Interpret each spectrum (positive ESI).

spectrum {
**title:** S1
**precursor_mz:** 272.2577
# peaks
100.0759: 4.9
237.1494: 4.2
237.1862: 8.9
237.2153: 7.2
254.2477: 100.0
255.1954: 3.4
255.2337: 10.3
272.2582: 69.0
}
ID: Losses from the precursor: H2O to 254.2477. Candidate ion formulas, none certain: C16H34NO2+ (score 0.94, explains 44%). Top candidate: [M+H]+ of C16H33NO2. If C16H34NO2+: main product ions: 255.2337 C16H31O2+, 254.2477 C16H32NO+, 100.0759 C5H10NO+. Eluted at 1.9 min.

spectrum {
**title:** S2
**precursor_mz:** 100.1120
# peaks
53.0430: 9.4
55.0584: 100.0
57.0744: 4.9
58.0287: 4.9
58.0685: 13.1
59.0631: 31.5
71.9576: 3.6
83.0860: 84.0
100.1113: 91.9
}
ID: Composition C6H14N+; not identified further. Eluted at 1.3 min.

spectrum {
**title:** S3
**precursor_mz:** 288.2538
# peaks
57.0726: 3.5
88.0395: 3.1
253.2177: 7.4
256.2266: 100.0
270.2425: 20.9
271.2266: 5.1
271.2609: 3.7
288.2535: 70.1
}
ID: Likely CCCCCCCCCCCCCNC(CO)C(=O)O or a close isomer (C16H33NO3, [M+H]+). Eluted at 1.9 min.
Assigned peaks: 253.2177 C16H29O2+ (H2O + NH3 lost); 256.2266 C15H30NO2+ (CH4O lost); 270.2425 C16H32NO2+ (H2O lost); 271.2266 C16H31O3+ (NH3 lost); 288.2535 C16H34NO3+ precursor
Possible structures for C16H33NO3 [M+H]+ (probability): CCCCCCCCCCCCCNC(CO)C(=O)O (10%); CCCCCCCCCCCCNC(COC)C(=O)O (in silico) (9%); CCCCCCCCCCCCNC(CO)C(=O)OC (in silico) (3%); something else (78%)

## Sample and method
Species: Mus musculus
Sample: material: lipid standards; strain: C57BL/6; run type: standard
Data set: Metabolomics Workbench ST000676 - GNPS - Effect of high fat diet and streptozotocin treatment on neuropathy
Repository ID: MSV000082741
